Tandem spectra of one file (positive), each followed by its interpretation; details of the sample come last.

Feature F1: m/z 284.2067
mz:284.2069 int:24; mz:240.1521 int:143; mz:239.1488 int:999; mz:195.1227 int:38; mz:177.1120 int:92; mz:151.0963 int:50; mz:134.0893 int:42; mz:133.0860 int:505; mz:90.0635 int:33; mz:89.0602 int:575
Losses from the precursor: C2H7N to 239.1488. Fragment formulas: 239.1488 C10H23O6+, 133.0860 C6H13O3+, 89.0602 C4H9O2+. [M+NH4]+ of C12H26O6; best candidate, uncertain: 3,6,9,12,15-Pentaoxaheptadecan-1-ol, CCOCCOCCOCCOCCOCCO. Elutes at 59 s.
Ranked candidates for C12H26O6 [M+NH4]+: 3,6,9,12,15-Pentaoxaheptadecan-1-ol, CCOCCOCCOCCOCCOCCO (0.55); other (0.45)

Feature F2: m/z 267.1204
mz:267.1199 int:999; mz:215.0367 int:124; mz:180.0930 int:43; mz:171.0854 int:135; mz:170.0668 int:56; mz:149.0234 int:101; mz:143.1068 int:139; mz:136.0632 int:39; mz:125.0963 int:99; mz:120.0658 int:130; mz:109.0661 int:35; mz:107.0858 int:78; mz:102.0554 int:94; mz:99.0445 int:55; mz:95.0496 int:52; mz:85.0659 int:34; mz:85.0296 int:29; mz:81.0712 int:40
Best ion formula, uncertain: C12H20NaO5+. A better scan would help confirm this. Elutes at 61 s.

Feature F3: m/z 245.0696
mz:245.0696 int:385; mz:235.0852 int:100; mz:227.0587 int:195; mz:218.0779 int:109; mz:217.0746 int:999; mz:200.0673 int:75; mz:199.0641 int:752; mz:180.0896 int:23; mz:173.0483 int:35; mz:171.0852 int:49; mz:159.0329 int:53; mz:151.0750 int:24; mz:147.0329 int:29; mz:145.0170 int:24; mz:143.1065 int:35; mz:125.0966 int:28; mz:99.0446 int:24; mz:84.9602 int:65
Reads as metal adduct ion. Elutes at 62 s.

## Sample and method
Listed for the study as a whole: Homo sapiens, environmental samples
Instrument: Orbitrap (Q-Exactive)
Preparation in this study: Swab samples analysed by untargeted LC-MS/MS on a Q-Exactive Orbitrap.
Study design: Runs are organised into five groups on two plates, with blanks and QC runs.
Run details: material: swab
